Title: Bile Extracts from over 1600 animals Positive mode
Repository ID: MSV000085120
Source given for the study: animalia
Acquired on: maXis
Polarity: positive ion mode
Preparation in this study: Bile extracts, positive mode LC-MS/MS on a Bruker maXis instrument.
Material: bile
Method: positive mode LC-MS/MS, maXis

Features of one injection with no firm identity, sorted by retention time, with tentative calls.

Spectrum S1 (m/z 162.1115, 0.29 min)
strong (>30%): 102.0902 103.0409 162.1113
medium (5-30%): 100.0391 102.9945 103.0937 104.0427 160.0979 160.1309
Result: Ion formula C7H16NO3+; adduct and structure open. A better scan would help confirm this.

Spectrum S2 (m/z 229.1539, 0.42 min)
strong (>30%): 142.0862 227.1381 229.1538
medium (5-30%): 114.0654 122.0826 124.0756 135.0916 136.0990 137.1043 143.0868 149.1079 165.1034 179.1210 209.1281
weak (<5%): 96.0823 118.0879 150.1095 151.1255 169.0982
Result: [M]+ of C11H21N2O3; best candidate, uncertain: Tmap, CC(C(=O)N1CCCC1C(=O)[O-])[N+](C)(C)C. A better scan would help confirm this.
Peaks: 124.0756: C7H10NO+; 135.0916: C8H11N2+ (C3H10O3 lost); 142.0862: C7H12NO2+ (C4H9NO lost); 149.1079: C9H13N2+ (C2H8O3 lost); 165.1034: C9H13N2O+ (C2H8O2 lost); 169.0982: C8H13N2O2+ (C3H8O lost); 229.1538: C11H21N2O3+ precursor
Candidates for C11H20N2O3 [M]+, with the chance of each: 63% Tmap, CC(C(=O)N1CCCC1C(=O)[O-])[N+](C)(C)C; 37% none of these

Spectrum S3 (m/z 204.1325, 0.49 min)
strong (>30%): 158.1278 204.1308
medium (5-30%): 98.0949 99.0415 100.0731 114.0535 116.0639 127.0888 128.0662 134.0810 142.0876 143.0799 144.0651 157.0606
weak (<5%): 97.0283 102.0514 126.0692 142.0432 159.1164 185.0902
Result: Ion formula probably C8H18N3O3+. A better scan would help confirm this.
Peaks: 97.0283: C5H5O2+; 98.0949: C6H12N+; 114.0535: C5H8NO2+ (C3H10N2O lost); 134.0810: C5H12NO3+ (C3H6N2 lost); 143.0799: C6H11N2O2+ (C2H7NO lost); 144.0651: C6H10NO3+ (C2H8N2 lost); 158.1278: C7H16N3O+ (CH2O2 lost)

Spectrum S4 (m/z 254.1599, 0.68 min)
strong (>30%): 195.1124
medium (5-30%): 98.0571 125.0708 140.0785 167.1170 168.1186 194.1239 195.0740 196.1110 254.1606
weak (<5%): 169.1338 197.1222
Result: Tentatively Verpacamide A, NC(N)=NCCCC1NC(=O)C2CCCN2C1=O or a related isomer (C11H19N5O2, [M+H]+).
Peaks: 125.0708: C6H9N2O+; 167.1170: C9H15N2O+ (C2H5N3O lost); 169.1338: C9H17N2O+ (C2H3N3O lost); 195.1124: C10H15N2O2+ (CH5N3 lost); 254.1606: C11H20N5O2+ precursor
Candidates for C11H19N5O2 [M+H]+, with the chance of each: 66% Verpacamide A, NC(N)=NCCCC1NC(=O)C2CCCN2C1=O; 34% none of these

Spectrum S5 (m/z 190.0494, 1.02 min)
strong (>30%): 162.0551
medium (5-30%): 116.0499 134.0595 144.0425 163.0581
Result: [M+H]+ of C10H7NO3, probably Kynurenic acid, O=C(O)c1cc(=O)c2ccccc2[nH]1. Likely class: Quinolines and derivatives.
Peaks: 116.0499: C8H6N+ (C2H2O3 lost); 134.0595: C8H8NO+ (C2O2 lost); 144.0425: C9H6NO+ (CH2O2 lost); 162.0551: C9H8NO2+ (CO lost)
Candidates for C10H7NO3 [M+H]+, with the chance of each: 80% Kynurenic acid, O=C(O)c1cc(=O)c2ccccc2[nH]1; 5% 8-hydroxy-2-quinolinecarboxylic acid, O=C(O)c1ccc2cccc(O)c2n1; 15% none of these

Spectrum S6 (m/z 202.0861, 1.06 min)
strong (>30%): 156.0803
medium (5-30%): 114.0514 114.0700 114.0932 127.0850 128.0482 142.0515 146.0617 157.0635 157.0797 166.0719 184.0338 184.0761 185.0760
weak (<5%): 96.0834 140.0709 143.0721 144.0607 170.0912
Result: [M+H]+ of C12H11NO2; best candidate, uncertain: 3-quinolin-2-ylpropanoic acid, O=C(O)CCc1ccc2ccccc2n1. A better scan would help confirm this.
Peaks: 128.0482: C9H6N+ (C3H6O2 lost); 156.0803: C11H10N+ (CH2O2 lost); 157.0635: C11H9O+ (CH3NO lost)
Candidates for C12H11NO2 [M+H]+, with the chance of each: 63% 3-quinolin-2-ylpropanoic acid, O=C(O)CCc1ccc2ccccc2n1; 37% none of these

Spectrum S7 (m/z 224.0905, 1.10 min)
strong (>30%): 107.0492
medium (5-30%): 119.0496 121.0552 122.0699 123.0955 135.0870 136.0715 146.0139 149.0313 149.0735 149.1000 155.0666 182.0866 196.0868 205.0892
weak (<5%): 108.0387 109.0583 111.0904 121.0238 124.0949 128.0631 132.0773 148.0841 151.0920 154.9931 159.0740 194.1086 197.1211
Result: Ion formula probably C11H14NO4+.
Peaks: 107.0492: C7H7O+; 119.0496: C8H7O+

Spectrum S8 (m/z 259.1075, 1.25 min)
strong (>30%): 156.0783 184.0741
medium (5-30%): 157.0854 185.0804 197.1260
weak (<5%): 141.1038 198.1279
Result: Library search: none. Ranked ion formulas (unconfirmed): C14H15N2O3+ 0.60. Top candidate: [M+H]+ of C14H14N2O3.

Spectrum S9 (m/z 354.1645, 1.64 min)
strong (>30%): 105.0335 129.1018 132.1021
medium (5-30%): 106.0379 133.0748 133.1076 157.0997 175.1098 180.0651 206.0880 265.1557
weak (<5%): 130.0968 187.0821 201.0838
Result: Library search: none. Ranked ion formulas (unconfirmed): C16H24N3O6+ 0.16.

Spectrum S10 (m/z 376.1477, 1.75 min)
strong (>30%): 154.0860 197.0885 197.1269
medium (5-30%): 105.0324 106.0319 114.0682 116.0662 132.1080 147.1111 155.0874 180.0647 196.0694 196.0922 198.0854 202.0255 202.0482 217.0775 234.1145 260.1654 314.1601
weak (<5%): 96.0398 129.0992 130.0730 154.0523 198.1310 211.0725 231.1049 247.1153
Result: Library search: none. Ranked ion formulas (unconfirmed): C18H22N3O6+ 0.41. By mass alone: 147.1111 C6H15N2O2+.

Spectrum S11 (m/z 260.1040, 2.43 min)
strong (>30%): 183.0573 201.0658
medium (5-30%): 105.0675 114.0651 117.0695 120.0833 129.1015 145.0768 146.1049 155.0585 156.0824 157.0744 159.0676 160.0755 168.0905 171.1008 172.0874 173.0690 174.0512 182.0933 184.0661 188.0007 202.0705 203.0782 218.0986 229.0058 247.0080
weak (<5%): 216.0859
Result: Ion C13H14N3O3+, likely [M+H]+ of C13H13N3O3; structure open. A better scan would help confirm this.
Peaks: 114.0651: C4H8N3O+; 117.0695: C9H9+; 145.0768: C9H9N2+; 155.0585: C10H7N2+; 157.0744: C10H9N2+; 160.0755: C10H10NO+; 172.0874: C10H10N3+ (C3H4O3 lost); 173.0690: C10H9N2O+ (C3H5NO2 lost); 201.0658: C11H9N2O2+ (C2H5NO lost)
Candidates for C13H13N3O3 [M+H]+, with the chance of each: 8% 2-acetamido-3-quinoxalin-2-ylpropanoic acid, CC(=O)NC(Cc1cnc2ccccc2n1)C(=O)O; 4% CC(=O)NC(Cc1ncnc2ccccc12)C(=O)O (in silico); 88% none of these

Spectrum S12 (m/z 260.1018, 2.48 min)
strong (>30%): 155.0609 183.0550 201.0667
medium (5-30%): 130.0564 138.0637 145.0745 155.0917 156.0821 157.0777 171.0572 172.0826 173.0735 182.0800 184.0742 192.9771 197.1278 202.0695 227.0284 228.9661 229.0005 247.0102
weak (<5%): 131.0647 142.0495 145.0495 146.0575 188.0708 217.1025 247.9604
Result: Ion formula probably C13H14N3O3+. This ion alone may not settle the call.
Peaks: 142.0495: C6H8NO3+; 145.0745: C9H9N2+; 155.0609: C10H7N2+; 182.0800: C9H12NO3+ (C4H2N2 lost); 183.0550: C11H7N2O+ (C2H7NO2 lost); 188.0708: C11H10NO2+ (C2H4N2O lost); 201.0667: C11H9N2O2+ (C2H5NO lost)

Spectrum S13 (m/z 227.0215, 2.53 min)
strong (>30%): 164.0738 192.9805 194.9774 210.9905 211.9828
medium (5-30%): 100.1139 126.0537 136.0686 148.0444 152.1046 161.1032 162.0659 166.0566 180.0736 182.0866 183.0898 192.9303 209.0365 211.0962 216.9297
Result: Reads as inorganic or metal-containing ion. A better scan would help confirm this.

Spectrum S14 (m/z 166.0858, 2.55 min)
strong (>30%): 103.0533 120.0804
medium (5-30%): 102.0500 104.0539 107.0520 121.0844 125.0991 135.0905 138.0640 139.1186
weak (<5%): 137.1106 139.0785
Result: Ion C9H12NO2+, likely [M+H]+ of C9H11NO2; structure open. A better scan would help confirm this.
Peaks: 103.0533: C8H7+ (CH5NO2 lost); 120.0804: C8H10N+ (CH2O2 lost)
Candidates for C9H11NO2 [M+H]+, with the chance of each: 20% Phenylalanine, NC(Cc1ccccc1)C(=O)O; 80% none of these

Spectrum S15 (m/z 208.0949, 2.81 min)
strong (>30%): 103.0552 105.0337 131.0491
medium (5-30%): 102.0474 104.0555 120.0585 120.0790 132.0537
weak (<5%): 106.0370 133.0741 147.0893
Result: Ion C11H14NO3+, likely [M+H]+ of C11H13NO3; structure open.
Peaks: 103.0552: C8H7+; 105.0337: C7H5O+; 120.0790: C8H10N+ (C3H4O3 lost); 131.0491: C9H7O+ (C2H7NO2 lost)

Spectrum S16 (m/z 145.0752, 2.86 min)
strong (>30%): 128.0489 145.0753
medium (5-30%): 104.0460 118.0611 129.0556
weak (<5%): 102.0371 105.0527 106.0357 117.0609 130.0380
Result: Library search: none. Ranked ion formulas (unconfirmed): C9H9N2+ 0.97. Top candidate: [M+H]+ of C9H8N2. Mass differences fit NH3 to 128.0489.

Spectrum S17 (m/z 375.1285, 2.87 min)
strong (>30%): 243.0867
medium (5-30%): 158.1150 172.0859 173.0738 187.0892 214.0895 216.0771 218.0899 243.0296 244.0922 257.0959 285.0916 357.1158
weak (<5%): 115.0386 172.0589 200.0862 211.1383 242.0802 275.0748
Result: Ion C17H19N4O6+, likely [M+H]+ of C17H18N4O6; structure open.
Peaks: 115.0386: C5H7O3+; 172.0589: C7H10NO4+; 172.0859: C10H10N3+; 216.0771: C11H10N3O2+; 242.0802: C14H12NO3+; 243.0867: C12H11N4O2+; 275.0748: C12H11N4O4+; 357.1158: C17H17N4O5+ (H2O lost)
Candidates for C17H18N4O6 [M+H]+, with the chance of each: 23% 1-(a-ribofuranosyl)-lumichrome, Cc1cc2nc3c(=O)[nH]c(=O)n(C4OC(CO)C(O)C4O)c3nc2cc1C; 11% Vitamin B2 aldehyde, Cc1cc2nc3c(=O)[nH]c(=O)nc-3n(CC(O)C(O)C(O)C=O)c2cc1C; 4% Cc1cc2nc3c(=O)n(C4OC(CO)C(O)C4O)c(=O)nc-3[nH]c2cc1C (in silico); 62% none of these

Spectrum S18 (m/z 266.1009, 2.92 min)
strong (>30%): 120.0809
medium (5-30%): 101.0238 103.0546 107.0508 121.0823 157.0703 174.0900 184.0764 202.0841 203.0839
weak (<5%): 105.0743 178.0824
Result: [M+H]+ of C13H15NO5; best candidate, uncertain: N-succinyl-phenylalanine, O=C(O)CCC(=O)NC(Cc1ccccc1)C(=O)O. Likely class: Carboxylic acids and derivatives.
Peaks: 101.0238: C4H5O3+; 103.0546: C8H7+; 120.0809: C8H10N+; 174.0900: C11H12NO+ (C2H4O4 lost); 202.0841: C12H12NO2+ (CH2O2 + H2O lost)
Candidates for C13H15NO5 [M+H]+, with the chance of each: 67% N-succinyl-phenylalanine, O=C(O)CCC(=O)NC(Cc1ccccc1)C(=O)O; 33% none of these

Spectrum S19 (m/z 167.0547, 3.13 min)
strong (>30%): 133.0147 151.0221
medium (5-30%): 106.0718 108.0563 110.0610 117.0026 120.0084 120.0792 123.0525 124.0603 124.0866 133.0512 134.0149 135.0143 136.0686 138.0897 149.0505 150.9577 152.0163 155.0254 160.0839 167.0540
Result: Ion formula probably C6H7N4O2+. A better scan would help confirm this. Much of the strong signal is not assigned to this ion.
